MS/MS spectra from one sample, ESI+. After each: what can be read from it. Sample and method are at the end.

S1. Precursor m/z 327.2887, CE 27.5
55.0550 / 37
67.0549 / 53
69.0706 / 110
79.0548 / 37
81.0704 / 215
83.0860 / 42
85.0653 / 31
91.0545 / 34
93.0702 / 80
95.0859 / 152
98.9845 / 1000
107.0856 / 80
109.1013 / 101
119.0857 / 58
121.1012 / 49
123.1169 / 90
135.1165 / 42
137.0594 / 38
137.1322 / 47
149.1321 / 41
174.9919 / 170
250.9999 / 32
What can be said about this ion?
C20H39O3+; most likely C20H38O3 as [M+H]+. No structure assigned. Much of the strong signal is not assigned to this ion.

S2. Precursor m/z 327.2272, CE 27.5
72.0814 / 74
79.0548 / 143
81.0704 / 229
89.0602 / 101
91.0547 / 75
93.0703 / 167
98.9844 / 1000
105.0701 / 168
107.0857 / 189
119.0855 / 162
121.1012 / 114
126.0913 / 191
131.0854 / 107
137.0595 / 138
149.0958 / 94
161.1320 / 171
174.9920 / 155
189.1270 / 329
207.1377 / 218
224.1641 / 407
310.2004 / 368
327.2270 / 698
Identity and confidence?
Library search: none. No formula scored well. Neutral losses: NH3 to 310.2004. Fragments with one fitting formula: 161.1320 C12H17+, 126.0913 C7H12NO+, 121.1012 C9H13+, 119.0855 C9H11+, 107.0857 C8H11+, 105.0701 C8H9+, 93.0703 C7H9+, 91.0547 C7H7+, 89.0602 C4H9O2+, 81.0704 C6H9+, 79.0548 C6H7+, 72.0814 C4H10N+.

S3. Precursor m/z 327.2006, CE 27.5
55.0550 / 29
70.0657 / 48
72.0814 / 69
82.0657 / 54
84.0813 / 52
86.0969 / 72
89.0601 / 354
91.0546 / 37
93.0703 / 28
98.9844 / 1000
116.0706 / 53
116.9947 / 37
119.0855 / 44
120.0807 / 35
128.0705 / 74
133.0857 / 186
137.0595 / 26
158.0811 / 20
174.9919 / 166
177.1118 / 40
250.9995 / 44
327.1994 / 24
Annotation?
The ion is C14H31O8+. Much of the strong signal is not assigned to this ion.

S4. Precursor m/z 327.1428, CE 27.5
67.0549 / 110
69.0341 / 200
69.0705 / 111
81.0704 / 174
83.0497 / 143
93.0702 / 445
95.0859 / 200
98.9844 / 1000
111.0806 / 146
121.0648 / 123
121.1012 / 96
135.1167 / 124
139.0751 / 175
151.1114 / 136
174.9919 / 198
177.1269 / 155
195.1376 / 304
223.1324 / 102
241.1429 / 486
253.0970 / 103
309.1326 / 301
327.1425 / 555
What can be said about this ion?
Best ion formula, uncertain: C16H23O7+. Estimated probability 0.63.
Peak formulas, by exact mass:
- 327.1425 = C16H23O7+ (precursor)
- 309.1326 = C16H21O6+ (loss of H2O)
- 241.1429 = C13H21O4+ (loss of C3H2O3)
- 223.1324 = C13H19O3+ (loss of C3H4O4)
- 195.1376 = C12H19O2+ (loss of C4H4O5)
- 177.1269 = C12H17O+ (loss of C4H6O6)
- 151.1114 = C10H15O+ (loss of C6H8O6)
- 139.0751 = C8H11O2+ (loss of C8H12O5)
- 135.1167 = C10H15+ (loss of C6H8O7)
- 121.1012 = C9H13+
- 121.0648 = C8H9O+
- 111.0806 = C7H11O+
- 95.0859 = C7H11+
- 93.0702 = C7H9+
- 83.0497 = C5H7O+
- 81.0704 = C6H9+
- 69.0705 = C5H9+
- 69.0341 = C4H5O+
- 67.0549 = C5H7+

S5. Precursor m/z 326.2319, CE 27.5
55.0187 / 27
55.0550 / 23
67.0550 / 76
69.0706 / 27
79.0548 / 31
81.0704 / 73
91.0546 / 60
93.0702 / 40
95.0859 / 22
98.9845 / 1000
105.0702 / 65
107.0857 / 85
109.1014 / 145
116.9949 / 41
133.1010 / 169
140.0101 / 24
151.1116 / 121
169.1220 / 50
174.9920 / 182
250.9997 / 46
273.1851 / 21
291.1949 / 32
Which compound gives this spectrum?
C18H32NO4+; most likely C18H28O4 as [M+NH4]+. No structure assigned. Much of the strong signal is not assigned to this ion.

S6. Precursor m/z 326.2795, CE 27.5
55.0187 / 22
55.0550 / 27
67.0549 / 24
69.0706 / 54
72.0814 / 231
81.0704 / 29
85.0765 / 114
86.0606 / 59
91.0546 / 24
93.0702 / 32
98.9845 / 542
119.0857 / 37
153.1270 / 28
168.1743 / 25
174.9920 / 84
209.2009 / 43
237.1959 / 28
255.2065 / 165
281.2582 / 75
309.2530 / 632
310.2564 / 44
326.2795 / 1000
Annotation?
Best ion formula, uncertain: C18H36N3O2+. Estimated probability 0.79.
Peak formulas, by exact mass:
- 326.2795 = C18H36N3O2+ (precursor)
- 309.2530 = C18H33N2O2+ (loss of NH3)
- 281.2582 = C17H33N2O+ (loss of CH3NO)
- 255.2065 = C14H27N2O2+ (loss of C4H9N)
- 237.1959 = C14H25N2O+ (loss of C4H11NO)
- 209.2009 = C13H25N2+ (loss of C5H11NO2)
- 153.1270 = C10H17O+ (loss of C8H19N3O)
- 119.0857 = C9H11+
- 93.0702 = C7H9+
- 86.0606 = C4H8NO+
- 85.0765 = C4H9N2+
- 81.0704 = C6H9+
- 72.0814 = C4H10N+
- 69.0706 = C5H9+
- 55.0550 = C4H7+

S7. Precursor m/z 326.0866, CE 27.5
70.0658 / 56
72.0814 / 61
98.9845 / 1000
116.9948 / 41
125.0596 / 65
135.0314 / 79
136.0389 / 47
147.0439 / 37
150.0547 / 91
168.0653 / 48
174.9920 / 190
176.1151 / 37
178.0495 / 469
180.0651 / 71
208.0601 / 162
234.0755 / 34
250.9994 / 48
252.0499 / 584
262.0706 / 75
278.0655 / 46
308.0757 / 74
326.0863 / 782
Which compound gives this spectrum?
C14H16NO8+; most likely C14H15NO8 as [M+H]+. No structure assigned. Estimated probability 0.79.
Peak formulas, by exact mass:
- 326.0863 = C14H16NO8+ (precursor)
- 308.0757 = C14H14NO7+ (loss of H2O)
- 278.0655 = C13H12NO6+ (loss of CH4O2)
- 262.0706 = C13H12NO5+ (loss of CH2O2 + H2O)
- 252.0499 = C11H10NO6+ (loss of C3H6O2)
- 208.0601 = C10H10NO4+ (loss of C4H6O4)
- 180.0651 = C9H10NO3+ (loss of C5H6O5)
- 178.0495 = C9H8NO3+ (loss of C5H8O5)
- 168.0653 = C8H10NO3+ (loss of C6H6O5)
- 150.0547 = C8H8NO2+ (loss of C6H8O6)
- 136.0389 = C7H6NO2+ (loss of C7H10O6)
- 125.0596 = C7H9O2+
- 72.0814 = C4H10N+
- 70.0658 = C4H8N+

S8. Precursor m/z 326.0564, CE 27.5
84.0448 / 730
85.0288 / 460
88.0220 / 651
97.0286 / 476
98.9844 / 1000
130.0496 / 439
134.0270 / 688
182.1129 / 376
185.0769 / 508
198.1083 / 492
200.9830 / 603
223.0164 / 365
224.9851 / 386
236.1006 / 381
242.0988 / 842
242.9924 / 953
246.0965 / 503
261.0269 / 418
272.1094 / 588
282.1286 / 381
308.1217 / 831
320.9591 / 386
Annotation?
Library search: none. No formula scored well. Fragments with one fitting formula: 97.0286 C5H5O2+, 85.0288 C4H5O2+, 84.0448 C4H6NO+. Commonly read as 84.0448 (glutamate or glutamine fragment), though other structures fit.

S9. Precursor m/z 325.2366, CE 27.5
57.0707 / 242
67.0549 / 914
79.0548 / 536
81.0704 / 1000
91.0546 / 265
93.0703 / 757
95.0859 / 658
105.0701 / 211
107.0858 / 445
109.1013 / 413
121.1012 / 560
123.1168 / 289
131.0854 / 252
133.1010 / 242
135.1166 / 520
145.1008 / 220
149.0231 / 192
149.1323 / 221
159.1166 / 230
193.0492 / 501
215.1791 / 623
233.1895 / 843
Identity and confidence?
Probably MG 16:3, C19H32O4, as [M+H]+. Estimated probability 0.84.
Peak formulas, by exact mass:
- 233.1895 = C16H25O+ (loss of C3H8O3)
- 215.1791 = C16H23+ (loss of C3H10O4)
- 159.1166 = C12H15+ (loss of C7H18O4)
- 149.1323 = C11H17+ (loss of C8H16O4)
- 145.1008 = C11H13+ (loss of C8H20O4)
- 135.1166 = C10H15+ (loss of C9H18O4)
- 133.1010 = C10H13+ (loss of C9H20O4)
- 131.0854 = C10H11+ (loss of C9H22O4)
- 123.1168 = C9H15+
- 121.1012 = C9H13+
- 109.1013 = C8H13+
- 107.0858 = C8H11+
- 105.0701 = C8H9+
- 95.0859 = C7H11+
- 93.0703 = C7H9+
- 91.0546 = C7H7+
- 81.0704 = C6H9+
- 79.0548 = C6H7+
- 67.0549 = C5H7+
- 57.0707 = C4H9+

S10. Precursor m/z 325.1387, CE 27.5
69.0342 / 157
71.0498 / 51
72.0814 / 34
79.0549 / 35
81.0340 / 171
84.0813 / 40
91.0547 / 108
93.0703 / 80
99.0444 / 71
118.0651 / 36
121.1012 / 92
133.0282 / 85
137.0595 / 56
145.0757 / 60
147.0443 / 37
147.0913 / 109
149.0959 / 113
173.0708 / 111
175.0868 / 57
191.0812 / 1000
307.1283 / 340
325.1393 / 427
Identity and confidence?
[M+H]+ of C15H20N2O6, probably Quinoxalinedione + 2Methyl +, Cc1cc2[nH]c(=O)c(=O)n(CC(O)C(O)C(O)CO)c2cc1C. Class: Diazanaphthalenes. Estimated probability 0.73.
Possible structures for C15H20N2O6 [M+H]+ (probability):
- Quinoxalinedione + 2Methyl +, Cc1cc2[nH]c(=O)c(=O)n(CC(O)C(O)C(O)CO)c2cc1C 73%
- other 27%
Peak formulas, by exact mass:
- 325.1393 = C15H21N2O6+ (precursor)
- 307.1283 = C15H19N2O5+ (loss of H2O)
- 191.0812 = C10H11N2O2+ (*n1c(=O)c(=O)[nH]c2cc(C)c(C)cc21)
- 175.0868 = C10H11N2O+ (loss of C5H10O5)
- 173.0708 = C10H9N2O+ (loss of C5H12O5)
- 149.0959 = C10H13O+ (loss of C5H8N2O5)
- 147.0913 = C9H11N2+ (loss of C6H10O6)
- 145.0757 = C9H9N2+ (loss of C6H12O6)
- 137.0595 = C8H9O2+ (loss of C7H12N2O4)
- 133.0282 = C8H5O2+ (loss of C7H16N2O4)
- 121.1012 = C9H13+
- 99.0444 = C5H7O2+
- 93.0703 = C7H9+
- 91.0547 = C7H7+
- 84.0813 = C5H10N+
- 81.0340 = C5H5O+
- 71.0498 = C4H7O+
- 69.0342 = C4H5O+

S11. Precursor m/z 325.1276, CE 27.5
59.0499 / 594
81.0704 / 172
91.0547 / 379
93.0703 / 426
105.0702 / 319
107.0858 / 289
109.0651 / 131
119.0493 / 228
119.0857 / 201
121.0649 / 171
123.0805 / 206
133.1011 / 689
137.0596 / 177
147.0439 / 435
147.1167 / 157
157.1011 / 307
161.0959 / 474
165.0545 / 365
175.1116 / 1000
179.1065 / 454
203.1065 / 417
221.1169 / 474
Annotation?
C16H21O7+; most likely C16H20O7 as [M+H]+. No structure assigned. Estimated probability 0.87.
Peak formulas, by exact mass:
- 221.1169 = C13H17O3+ (loss of C3H4O4)
- 203.1065 = C13H15O2+ (loss of C3H6O5)
- 179.1065 = C11H15O2+ (loss of C5H6O5)
- 175.1116 = C12H15O+ (loss of C4H6O6)
- 165.0545 = C9H9O3+ (loss of C7H12O4)
- 161.0959 = C11H13O+ (loss of C5H8O6)
- 157.1011 = C12H13+ (loss of C4H8O7)
- 147.1167 = C11H15+ (loss of C5H6O7)
- 147.0439 = C9H7O2+ (loss of C7H14O5)
- 137.0596 = C8H9O2+ (loss of C8H12O5)
- 133.1011 = C10H13+ (loss of C6H8O7)
- 123.0805 = C8H11O+
- 121.0649 = C8H9O+
- 119.0857 = C9H11+
- 119.0493 = C8H7O+
- 109.0651 = C7H9O+
- 107.0858 = C8H11+
- 105.0702 = C8H9+
- 93.0703 = C7H9+
- 91.0547 = C7H7+
- 81.0704 = C6H9+
- 59.0499 = C3H7O+

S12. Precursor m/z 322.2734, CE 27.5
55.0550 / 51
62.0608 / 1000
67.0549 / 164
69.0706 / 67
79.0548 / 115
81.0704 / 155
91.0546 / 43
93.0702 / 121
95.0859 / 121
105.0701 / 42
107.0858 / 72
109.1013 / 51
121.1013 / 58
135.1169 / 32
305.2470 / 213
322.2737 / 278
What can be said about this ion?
Tentatively the lipid NAE 18:3 (C20H35NO2, [M+H]+). Estimated probability 0.97.
Peak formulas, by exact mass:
- 322.2737 = C20H36NO2+ (precursor)
- 305.2470 = C20H33O2+ (loss of NH3)
- 121.1013 = C9H13+
- 109.1013 = C8H13+
- 107.0858 = C8H11+
- 105.0701 = C8H9+
- 95.0859 = C7H11+
- 93.0702 = C7H9+
- 91.0546 = C7H7+
- 81.0704 = C6H9+
- 79.0548 = C6H7+
- 69.0706 = C5H9+
- 67.0549 = C5H7+
- 62.0608 = C2H8NO+
- 55.0550 = C4H7+

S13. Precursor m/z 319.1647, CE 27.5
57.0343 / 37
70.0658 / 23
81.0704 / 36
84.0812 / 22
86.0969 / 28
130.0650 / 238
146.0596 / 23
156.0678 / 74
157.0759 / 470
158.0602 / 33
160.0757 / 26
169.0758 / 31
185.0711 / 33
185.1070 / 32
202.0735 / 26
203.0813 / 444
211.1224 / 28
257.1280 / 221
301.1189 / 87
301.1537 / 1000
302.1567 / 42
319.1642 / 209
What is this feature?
C17H23N2O4+; most likely C17H22N2O4 as [M+H]+. No structure assigned. Estimated probability 0.77.
Peak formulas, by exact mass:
- 319.1642 = C17H23N2O4+ (precursor)
- 257.1280 = C15H17N2O2+ (loss of C2H6O2)
- 203.0813 = C11H11N2O2+ (loss of C6H12O2)
- 157.0759 = C10H9N2+ (loss of C7H14O4)
- 130.0650 = C9H8N+ (loss of C8H15NO4)

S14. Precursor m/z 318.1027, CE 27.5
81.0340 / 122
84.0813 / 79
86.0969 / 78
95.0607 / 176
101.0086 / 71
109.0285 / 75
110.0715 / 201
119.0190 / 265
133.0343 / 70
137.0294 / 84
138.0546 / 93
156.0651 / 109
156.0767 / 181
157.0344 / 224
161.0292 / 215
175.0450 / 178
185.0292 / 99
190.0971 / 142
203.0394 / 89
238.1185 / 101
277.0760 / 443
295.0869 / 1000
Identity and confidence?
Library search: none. No formula scored well. Fragments with one fitting formula: 156.0767 C6H10N3O2+, 110.0715 C5H8N3+, 109.0285 C6H5O2+, 95.0607 C5H7N2+, 86.0969 C5H12N+, 84.0813 C5H10N+, 81.0340 C5H5O+. Commonly read as 110.0715 (histidine immonium), though other structures fit.

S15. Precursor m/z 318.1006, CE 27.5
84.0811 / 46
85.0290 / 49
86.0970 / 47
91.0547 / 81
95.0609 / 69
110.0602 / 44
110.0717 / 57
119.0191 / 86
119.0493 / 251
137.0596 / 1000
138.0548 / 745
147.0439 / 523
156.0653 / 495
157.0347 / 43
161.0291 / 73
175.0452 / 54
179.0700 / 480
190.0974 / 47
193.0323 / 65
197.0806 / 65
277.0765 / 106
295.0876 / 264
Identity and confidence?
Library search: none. Candidate ion formulas, none certain: C13H20NO6S+ (score 0.09, explains 78%). Fragments with one fitting formula: 156.0653 C7H10NO3+, 138.0548 C7H8NO2+, 110.0717 C5H8N3+, 95.0609 C5H7N2+, 91.0547 C7H7+.

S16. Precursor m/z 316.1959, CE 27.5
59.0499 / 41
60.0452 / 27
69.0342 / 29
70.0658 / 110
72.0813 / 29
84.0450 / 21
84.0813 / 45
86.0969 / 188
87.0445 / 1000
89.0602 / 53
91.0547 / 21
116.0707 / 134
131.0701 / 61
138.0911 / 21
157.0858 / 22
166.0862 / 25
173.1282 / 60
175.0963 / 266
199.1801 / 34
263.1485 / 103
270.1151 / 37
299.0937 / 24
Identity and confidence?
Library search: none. No formula scored well. Fragments with one fitting formula: 131.0701 C6H11O3+, 116.0707 C5H10NO2+, 89.0602 C4H9O2+, 87.0445 C4H7O2+, 86.0969 C5H12N+, 70.0658 C4H8N+. Commonly read as 86.0969 (leucine or isoleucine immonium), though other structures fit.

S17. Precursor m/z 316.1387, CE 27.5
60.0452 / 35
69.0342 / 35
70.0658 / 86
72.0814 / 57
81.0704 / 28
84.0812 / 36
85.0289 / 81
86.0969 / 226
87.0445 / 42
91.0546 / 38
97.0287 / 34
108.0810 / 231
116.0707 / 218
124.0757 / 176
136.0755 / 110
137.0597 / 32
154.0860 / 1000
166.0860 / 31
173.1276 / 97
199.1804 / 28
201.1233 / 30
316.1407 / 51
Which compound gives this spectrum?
C14H22NO7+; most likely C14H21NO7 as [M+H]+. No structure assigned. Class: Organooxygen compounds. Estimated probability 0.75.
Peak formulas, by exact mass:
- 316.1407 = C14H22NO7+ (precursor)
- 154.0860 = C8H12NO2+ (loss of C6H10O5)
- 136.0755 = C8H10NO+ (loss of C6H12O6)
- 124.0757 = C7H10NO+ (loss of C7H12O6)
- 116.0707 = C5H10NO2+
- 108.0810 = C7H10N+
- 87.0445 = C4H7O2+
- 86.0969 = C5H12N+
- 85.0289 = C4H5O2+
- 72.0814 = C4H10N+
- 70.0658 = C4H8N+

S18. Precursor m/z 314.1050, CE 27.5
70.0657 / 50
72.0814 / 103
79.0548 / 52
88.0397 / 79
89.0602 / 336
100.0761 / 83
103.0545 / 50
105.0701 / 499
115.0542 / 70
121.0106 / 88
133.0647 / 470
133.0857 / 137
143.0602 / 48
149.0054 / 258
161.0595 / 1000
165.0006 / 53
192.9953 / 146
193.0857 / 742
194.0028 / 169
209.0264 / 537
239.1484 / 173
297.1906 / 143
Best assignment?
[M+H]+ of C14H19NO5S, probably S-sinapyl-cysteine, COc1cc(C=CCSCC(N)C(=O)O)cc(OC)c1O. Estimated probability 0.72.
Possible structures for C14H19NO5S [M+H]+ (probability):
- S-sinapyl-cysteine, COc1cc(C=CCSCC(N)C(=O)O)cc(OC)c1O 72%
- COc1cc(C=CCNC(CS)C(=O)O)cc(OC)c1O 9%
- other 19%
Peak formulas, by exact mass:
- 209.0264 = C10H9O3S+ (loss of C4H11NO2)
- 194.0028 = C9H6O3S+•
- 193.0857 = C11H13O3+ (*CC=Cc1cc(OC)c(O)c(OC)c1)
- 165.0006 = C8H5O2S+ (loss of C6H15NO3)
- 161.0595 = C10H9O2+ (loss of C4H11NO3S)
- 149.0054 = C8H5OS+ (loss of C6H15NO4)
- 133.0857 = C6H13O3+ (loss of C8H7NO2S)
- 133.0647 = C9H9O+ (loss of C5H11NO4S)
- 121.0106 = C7H5S+ (loss of C7H15NO5)
- 115.0542 = C9H7+ (loss of C5H13NO5S)
- 105.0701 = C8H9+
- 103.0545 = C8H7+
- 100.0761 = C5H10NO+
- 89.0602 = C4H9O2+
- 88.0397 = C3H6NO2+
- 79.0548 = C6H7+
- 72.0814 = C4H10N+
- 70.0657 = C4H8N+

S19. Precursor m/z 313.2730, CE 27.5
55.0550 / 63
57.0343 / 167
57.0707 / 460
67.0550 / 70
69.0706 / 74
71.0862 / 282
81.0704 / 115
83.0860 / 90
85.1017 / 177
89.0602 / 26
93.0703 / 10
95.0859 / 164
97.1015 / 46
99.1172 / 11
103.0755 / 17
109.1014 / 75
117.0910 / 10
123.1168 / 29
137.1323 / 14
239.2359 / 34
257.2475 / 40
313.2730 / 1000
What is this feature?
Probably MG 16:0, C19H38O4, as [M+H-H2O]+. Estimated probability 0.84.
Peak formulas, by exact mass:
- 313.2730 = C19H37O3+ (precursor)
- 257.2475 = C16H33O2+ (loss of C3H4O)
- 123.1168 = C9H15+ (loss of C10H22O3)
- 109.1014 = C8H13+
- 97.1015 = C7H13+
- 95.0859 = C7H11+
- 85.1017 = C6H13+
- 83.0860 = C6H11+
- 81.0704 = C6H9+
- 71.0862 = C5H11+
- 69.0706 = C5H9+
- 67.0550 = C5H7+
- 57.0707 = C4H9+
- 57.0343 = C3H5O+
- 55.0550 = C4H7+

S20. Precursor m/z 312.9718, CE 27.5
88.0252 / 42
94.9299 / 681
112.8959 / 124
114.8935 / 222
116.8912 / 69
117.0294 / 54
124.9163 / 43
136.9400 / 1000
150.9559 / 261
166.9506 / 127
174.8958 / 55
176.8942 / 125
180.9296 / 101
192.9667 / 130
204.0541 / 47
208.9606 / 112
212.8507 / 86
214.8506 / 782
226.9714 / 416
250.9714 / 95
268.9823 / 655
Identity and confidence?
Reads as inorganic or metal-containing ion. Estimated probability 0.65.

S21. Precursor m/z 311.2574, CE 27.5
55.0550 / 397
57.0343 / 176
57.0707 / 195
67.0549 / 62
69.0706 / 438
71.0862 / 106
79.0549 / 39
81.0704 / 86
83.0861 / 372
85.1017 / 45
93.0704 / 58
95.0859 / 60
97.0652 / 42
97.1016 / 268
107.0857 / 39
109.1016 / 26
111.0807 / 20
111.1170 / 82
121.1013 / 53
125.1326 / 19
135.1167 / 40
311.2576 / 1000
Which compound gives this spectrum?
Tentatively the lipid MG 16:1 (C19H36O4, [M+H-H2O]+). Estimated probability 0.53.
Peak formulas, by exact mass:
- 311.2576 = C19H35O3+ (precursor)
- 135.1167 = C10H15+ (loss of C9H20O3)
- 125.1326 = C9H17+ (loss of C10H18O3)
- 121.1013 = C9H13+ (loss of C10H22O3)
- 111.1170 = C8H15+
- 111.0807 = C7H11O+
- 109.1016 = C8H13+
- 107.0857 = C8H11+
- 97.1016 = C7H13+
- 97.0652 = C6H9O+
- 95.0859 = C7H11+
- 93.0704 = C7H9+
- 85.1017 = C6H13+
- 83.0861 = C6H11+
- 81.0704 = C6H9+
- 79.0549 = C6H7+
- 71.0862 = C5H11+
- 69.0706 = C5H9+
- 67.0549 = C5H7+
- 57.0707 = C4H9+
- 57.0343 = C3H5O+
- 55.0550 = C4H7+

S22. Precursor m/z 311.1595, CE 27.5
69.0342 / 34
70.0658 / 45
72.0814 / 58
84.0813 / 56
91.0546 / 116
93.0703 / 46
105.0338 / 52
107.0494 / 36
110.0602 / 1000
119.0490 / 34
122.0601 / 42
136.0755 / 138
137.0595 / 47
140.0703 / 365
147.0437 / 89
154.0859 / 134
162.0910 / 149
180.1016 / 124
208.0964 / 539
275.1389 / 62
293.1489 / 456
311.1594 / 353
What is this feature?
Best ion formula, uncertain: C15H23N2O5+. This spectrum alone may not be enough to confirm it. Estimated probability 0.69.
Peak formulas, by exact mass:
- 311.1594 = C15H23N2O5+ (precursor)
- 293.1489 = C15H21N2O4+ (loss of H2O)
- 275.1389 = C15H19N2O3+ (loss of 2 H2O)
- 208.0964 = C11H14NO3+ (loss of C4H9NO2)
- 180.1016 = C10H14NO2+ (loss of C5H9NO3)
- 162.0910 = C10H12NO+ (loss of C5H11NO4)
- 154.0859 = C8H12NO2+ (loss of C7H11NO3)
- 147.0437 = C9H7O2+ (loss of C6H16N2O3)
- 140.0703 = C7H10NO2+ (loss of C8H13NO3)
- 137.0595 = C8H9O2+ (loss of C7H14N2O3)
- 136.0755 = C8H10NO+ (loss of C7H13NO4)
- 122.0601 = C7H8NO+ (loss of C8H15NO4)
- 110.0602 = C6H8NO+
- 105.0338 = C7H5O+
- 93.0703 = C7H9+
- 91.0546 = C7H7+
- 84.0813 = C5H10N+
- 72.0814 = C4H10N+
- 70.0658 = C4H8N+

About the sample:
Organism listed for the study: Pithecellobium dulce
Mass spectrometer: Q Exactive
Title: Reference metabolome of Pithecellobium dulce, several tissues, redundant spectra removed
